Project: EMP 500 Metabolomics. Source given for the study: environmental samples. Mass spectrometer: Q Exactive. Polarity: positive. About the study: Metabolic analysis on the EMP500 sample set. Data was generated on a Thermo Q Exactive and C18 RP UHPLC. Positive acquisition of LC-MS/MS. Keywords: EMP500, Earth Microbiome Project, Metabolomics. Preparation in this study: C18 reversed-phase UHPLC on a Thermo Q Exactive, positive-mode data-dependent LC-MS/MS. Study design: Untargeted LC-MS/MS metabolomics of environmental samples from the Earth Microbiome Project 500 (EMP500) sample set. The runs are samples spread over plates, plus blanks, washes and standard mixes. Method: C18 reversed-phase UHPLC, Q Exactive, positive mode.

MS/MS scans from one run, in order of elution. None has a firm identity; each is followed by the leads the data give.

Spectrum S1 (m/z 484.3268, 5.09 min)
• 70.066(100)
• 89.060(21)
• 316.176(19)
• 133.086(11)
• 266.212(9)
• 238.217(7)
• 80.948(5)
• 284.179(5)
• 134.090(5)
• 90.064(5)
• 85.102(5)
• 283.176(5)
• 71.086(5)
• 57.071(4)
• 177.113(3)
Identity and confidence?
Assigned ions: 316.176 C15H26NO6+, 70.066 C4H8N+. Tentatively Tumonoic acid H, CCCCCCCCC(C)C(=O)N1CCCC1C(=O)OC(C(=O)OC(C(=O)O)C(C)C)C(C)C or a related isomer (C26H45NO7, [M+H]+). Estimated probability 0.50.
Candidates for C26H45NO7 [M+H]+, with the chance of each: Tumonoic acid H, CCCCCCCCC(C)C(=O)N1CCCC1C(=O)OC(C(=O)OC(C(=O)O)C(C)C)C(C)C, p=34%; CCCCCCCCC(C)C(=O)N1CCCC1C(=O)OC(C(=O)OC(C)C(=O)OC)C(C)CC (in silico), p=3%; other, p=63%

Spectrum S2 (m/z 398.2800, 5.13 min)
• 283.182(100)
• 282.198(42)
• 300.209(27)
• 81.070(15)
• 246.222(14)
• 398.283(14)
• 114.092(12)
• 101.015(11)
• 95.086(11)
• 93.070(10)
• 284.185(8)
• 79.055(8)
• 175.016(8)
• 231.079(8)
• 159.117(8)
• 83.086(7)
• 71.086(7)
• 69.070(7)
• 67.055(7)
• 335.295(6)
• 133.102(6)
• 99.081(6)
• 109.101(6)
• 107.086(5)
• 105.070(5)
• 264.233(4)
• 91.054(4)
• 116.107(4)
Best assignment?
Small ions: 95.086 C7H11+, 93.070 C7H9+, 81.070 C6H9+. Candidate ion formulas, none certain: C24H36N3O2+, score 0.22. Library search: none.

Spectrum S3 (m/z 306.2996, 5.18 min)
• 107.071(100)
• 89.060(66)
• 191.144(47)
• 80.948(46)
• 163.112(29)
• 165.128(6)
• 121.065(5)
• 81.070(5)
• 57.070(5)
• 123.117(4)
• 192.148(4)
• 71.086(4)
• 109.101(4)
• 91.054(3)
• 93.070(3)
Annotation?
Main product ions: 107.071 C4H11O3+, 81.070 C6H9+. Ion C17H40NO3+, likely [M+NH4]+ of C17H36O3; structure open. Estimated probability 0.71.
Candidates for C17H36O3 [M+NH4]+, with the chance of each: 2-(2-tridecoxyethoxy)ethanol, CCCCCCCCCCCCCOCCOCCO, p=39%; other, p=61%

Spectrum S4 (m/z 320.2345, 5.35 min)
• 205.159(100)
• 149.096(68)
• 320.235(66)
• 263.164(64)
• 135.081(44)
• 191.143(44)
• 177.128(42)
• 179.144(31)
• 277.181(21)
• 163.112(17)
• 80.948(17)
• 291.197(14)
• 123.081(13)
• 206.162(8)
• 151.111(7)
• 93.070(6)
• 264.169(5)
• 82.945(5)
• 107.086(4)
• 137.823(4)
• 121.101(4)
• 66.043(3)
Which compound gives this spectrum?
Small ions: 163.112 C11H15O+, 149.096 C10H13O+, 123.081 C8H11O+. No formula scored well. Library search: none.

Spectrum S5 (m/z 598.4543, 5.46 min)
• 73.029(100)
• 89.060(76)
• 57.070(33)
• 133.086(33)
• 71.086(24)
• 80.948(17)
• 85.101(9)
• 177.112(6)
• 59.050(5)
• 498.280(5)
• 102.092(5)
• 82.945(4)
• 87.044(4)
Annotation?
Assigned ions: 133.086 C6H13O3+, 89.060 C4H9O2+, 73.029 C3H5O2+, 57.070 C4H9+. Best ion formula, uncertain: C30H64NO10+. Estimated probability 0.60.
Candidates for C30H60O10 [M+NH4]+, with the chance of each: CCCCCCCCCCCCCC(=O)OCCOCCOCCOCCOCCOCCOCCOCCO, p=16%; CCCCCCCCCCCCOCCOCCOCCOCCOCCOCCOCCOCCOC(C)=O, p=3%; other, p=81%

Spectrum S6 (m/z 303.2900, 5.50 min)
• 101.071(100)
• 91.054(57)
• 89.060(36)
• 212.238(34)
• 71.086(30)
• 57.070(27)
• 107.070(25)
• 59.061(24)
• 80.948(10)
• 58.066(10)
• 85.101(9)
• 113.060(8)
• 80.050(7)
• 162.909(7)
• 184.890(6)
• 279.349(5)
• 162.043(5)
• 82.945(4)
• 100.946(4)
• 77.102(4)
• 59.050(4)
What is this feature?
Small ions: 101.071 C4H9N2O+, 91.054 C7H7+, 89.060 C4H9O2+. Commonly read as 91.054 (benzyl or tropylium), 89.060 (polyethylene glycol unit), though other structures fit. No formula scored well. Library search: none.

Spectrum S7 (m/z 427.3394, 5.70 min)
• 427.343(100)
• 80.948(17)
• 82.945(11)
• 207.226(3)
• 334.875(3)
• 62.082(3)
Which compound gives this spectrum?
Composition C23H48NaO5+; not identified further. Another ion of the same compound would help confirm this.

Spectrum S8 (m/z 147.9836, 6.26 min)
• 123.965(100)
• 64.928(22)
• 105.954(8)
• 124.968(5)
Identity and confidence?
Likely inorganic or metal-containing ion. Estimated probability 0.80.

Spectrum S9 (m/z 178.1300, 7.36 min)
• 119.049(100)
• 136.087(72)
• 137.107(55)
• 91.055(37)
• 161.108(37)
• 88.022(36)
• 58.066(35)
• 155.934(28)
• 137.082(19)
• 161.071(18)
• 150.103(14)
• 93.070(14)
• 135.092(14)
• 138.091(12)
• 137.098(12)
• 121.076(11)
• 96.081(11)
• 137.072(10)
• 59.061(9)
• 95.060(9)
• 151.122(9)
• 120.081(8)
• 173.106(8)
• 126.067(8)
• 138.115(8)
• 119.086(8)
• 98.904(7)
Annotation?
Small ions: 96.081 C6H10N+, 59.061 C2H7N2+. No formula scored well. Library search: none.

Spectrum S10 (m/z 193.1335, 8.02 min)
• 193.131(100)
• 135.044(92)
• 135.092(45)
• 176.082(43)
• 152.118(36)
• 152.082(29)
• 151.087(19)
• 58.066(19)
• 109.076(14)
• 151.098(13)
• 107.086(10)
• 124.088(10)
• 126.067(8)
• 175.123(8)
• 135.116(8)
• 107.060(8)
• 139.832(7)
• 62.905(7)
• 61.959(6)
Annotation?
Mass differences fit C3H6 to 151.087. Small ions: 135.092 C8H11N2+, 109.076 C6H9N2+, 58.066 C3H8N+. No formula scored well. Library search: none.

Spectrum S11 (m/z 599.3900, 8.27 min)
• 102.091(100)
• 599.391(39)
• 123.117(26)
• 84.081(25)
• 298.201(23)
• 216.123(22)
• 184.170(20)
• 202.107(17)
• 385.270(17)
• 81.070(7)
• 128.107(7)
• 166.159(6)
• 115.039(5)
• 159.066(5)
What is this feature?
Small ions: 123.117 C9H15+, 84.081 C5H10N+, 81.070 C6H9+. Commonly read as 84.081 (lysine or pipecolate immonium), though other structures fit. Candidate ion formulas, none certain: C31H55N2O9+, score 0.27. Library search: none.

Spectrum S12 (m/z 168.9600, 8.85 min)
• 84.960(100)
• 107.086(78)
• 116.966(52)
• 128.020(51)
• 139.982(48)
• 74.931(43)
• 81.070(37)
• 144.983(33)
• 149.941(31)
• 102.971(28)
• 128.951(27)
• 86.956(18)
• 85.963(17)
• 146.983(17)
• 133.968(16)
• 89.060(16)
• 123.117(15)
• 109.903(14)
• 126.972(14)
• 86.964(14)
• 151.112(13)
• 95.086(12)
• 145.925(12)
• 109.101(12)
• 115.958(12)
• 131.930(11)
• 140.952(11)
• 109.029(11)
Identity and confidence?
Likely inorganic or metal-containing ion. Estimated probability 0.80.

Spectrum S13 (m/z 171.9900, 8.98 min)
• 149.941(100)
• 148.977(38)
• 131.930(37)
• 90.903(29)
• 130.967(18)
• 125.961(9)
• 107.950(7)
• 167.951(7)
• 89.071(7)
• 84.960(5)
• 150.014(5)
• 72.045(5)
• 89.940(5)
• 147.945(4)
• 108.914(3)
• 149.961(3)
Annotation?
Likely inorganic or metal-containing ion. Estimated probability 0.80.
